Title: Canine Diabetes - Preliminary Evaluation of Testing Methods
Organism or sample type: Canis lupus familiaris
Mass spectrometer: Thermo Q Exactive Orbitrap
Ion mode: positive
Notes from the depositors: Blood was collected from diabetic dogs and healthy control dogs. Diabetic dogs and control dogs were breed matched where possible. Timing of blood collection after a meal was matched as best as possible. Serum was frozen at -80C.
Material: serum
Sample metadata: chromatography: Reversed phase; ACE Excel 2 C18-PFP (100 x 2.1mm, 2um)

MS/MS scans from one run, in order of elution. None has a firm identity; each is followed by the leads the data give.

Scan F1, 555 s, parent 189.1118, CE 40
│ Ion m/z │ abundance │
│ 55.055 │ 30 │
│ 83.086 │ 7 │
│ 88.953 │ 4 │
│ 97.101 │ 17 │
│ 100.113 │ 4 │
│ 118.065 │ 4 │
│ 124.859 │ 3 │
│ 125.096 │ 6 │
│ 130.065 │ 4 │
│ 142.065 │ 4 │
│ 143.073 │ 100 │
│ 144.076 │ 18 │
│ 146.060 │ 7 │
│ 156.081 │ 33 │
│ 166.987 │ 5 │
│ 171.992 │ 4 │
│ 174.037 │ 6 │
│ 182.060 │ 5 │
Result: The ion is C9H17O4+. A better scan would help confirm this. Some main peaks are unassigned, so the spectrum may be mixed.

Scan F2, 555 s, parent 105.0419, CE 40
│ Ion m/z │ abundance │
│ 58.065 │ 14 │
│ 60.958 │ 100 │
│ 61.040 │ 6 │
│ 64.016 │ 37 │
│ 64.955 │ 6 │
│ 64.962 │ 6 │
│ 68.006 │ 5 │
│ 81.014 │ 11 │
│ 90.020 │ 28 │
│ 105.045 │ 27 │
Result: Tentative composition C4H6N2Na+. This ion alone may not settle the call.

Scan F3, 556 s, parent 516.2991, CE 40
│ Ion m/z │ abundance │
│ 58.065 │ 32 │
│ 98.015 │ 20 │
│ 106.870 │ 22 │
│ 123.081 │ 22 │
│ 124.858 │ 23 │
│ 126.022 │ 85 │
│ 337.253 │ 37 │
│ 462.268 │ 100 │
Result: Likely Taurocholic acid, CC(CCC(=O)NCCS(=O)(=O)O)C1CCC2C3C(O)CC4CC(O)CCC4(C)C3CC(O)C12C or a close isomer (C26H45NO7S, [M+H]+). Class: Steroids and steroid derivatives. Confidence 0.85.
Possible structures for C26H45NO7S [M+H]+ (probability): taurohyocholic acid, CC(CCC(=O)NCCS(=O)(=O)O)C1CCC2C3C(O)C(O)C4CC(O)CCC4(C)C3CCC12C: 27% | CC(CCC(=O)NCCS(=O)(=O)O)C1CCC2C3(O)CCC4CC(O)CCC4(C)C3CC(O)C12C: 9% | Taurocholic acid, CC(CCC(=O)NCCS(=O)(=O)O)C1CCC2C3C(O)CC4CC(O)CCC4(C)C3CC(O)C12C: 7% | something else: 57%
Fragment ions: 58.065 = C3H8N+ | 123.081 = C8H11O+ | 126.022 = C2H8NO3S+ | 337.253 = C24H33O+ | 462.268 = C26H40NO4S+ (3 H2O lost)
